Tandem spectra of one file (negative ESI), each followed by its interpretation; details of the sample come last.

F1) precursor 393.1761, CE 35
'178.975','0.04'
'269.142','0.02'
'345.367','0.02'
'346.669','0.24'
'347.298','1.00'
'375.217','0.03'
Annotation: Tentative composition C17H29O10-. A better scan would help confirm this. Much of the strong signal is not assigned to this ion. Observed at 1935 s.

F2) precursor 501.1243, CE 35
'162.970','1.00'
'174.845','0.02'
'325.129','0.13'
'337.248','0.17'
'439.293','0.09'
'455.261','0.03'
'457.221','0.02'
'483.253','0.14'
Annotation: Composition C21H25O14-; not identified further. A better scan would help confirm this. Much of the strong signal is not assigned to this ion. Observed at 1935 s.

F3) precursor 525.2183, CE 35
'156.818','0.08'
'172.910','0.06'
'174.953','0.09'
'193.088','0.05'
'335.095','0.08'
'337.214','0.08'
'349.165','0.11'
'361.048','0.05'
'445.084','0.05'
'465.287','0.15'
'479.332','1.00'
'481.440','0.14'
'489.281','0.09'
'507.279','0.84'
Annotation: Tentative composition C22H37O14-. A better scan would help confirm this. Much of the strong signal is not assigned to this ion. Observed at 1934 s.

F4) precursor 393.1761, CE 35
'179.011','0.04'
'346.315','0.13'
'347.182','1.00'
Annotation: Tentative composition C17H29O10-. A better scan would help confirm this. Much of the strong signal is not assigned to this ion. Observed at 1933 s.

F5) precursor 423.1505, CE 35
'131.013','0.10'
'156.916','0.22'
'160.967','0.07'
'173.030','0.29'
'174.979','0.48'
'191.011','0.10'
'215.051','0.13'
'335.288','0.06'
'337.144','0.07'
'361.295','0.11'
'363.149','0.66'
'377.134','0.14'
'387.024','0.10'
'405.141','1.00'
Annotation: Composition C17H27O12-; not identified further. A better scan would help confirm this. Observed at 1933 s.

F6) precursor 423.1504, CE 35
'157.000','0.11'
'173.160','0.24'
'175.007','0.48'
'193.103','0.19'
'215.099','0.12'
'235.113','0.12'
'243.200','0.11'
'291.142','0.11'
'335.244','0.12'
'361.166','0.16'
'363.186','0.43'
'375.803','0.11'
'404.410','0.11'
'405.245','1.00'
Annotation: Composition C17H27O12-; not identified further. A better scan would help confirm this. Much of the strong signal is not assigned to this ion. Observed at 1932 s.

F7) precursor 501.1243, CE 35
'163.061','1.00' <C6H11O5->
'174.993','0.06'
'325.116','0.08'
'337.237','0.16'
'355.092','0.03'
'439.282','0.05'
'455.283','0.03'
'457.261','0.03'
'483.237','0.11'
Annotation: Ion C21H25O14-, likely [M-H]- of C21H26O14; structure open. A better scan would help confirm this. Observed at 1933 s.

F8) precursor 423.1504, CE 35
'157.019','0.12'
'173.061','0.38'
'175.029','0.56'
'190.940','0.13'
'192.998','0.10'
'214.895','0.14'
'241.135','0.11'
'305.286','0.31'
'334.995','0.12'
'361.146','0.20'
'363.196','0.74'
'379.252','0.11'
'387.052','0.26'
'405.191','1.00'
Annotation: Tentative composition C17H27O12-. Much of the strong signal is not assigned to this ion. Observed at 1935 s.

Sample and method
Listed for the study as a whole: Petroselinum crispum, blank sample
Acquired on: LTQ-FT (Thermo Fisher Scientific)
This injection: cultivar: Paramount; treatment: cultivation shelf grown; tissue: shoot
Title: LC-MS analysis of parsley
Accession: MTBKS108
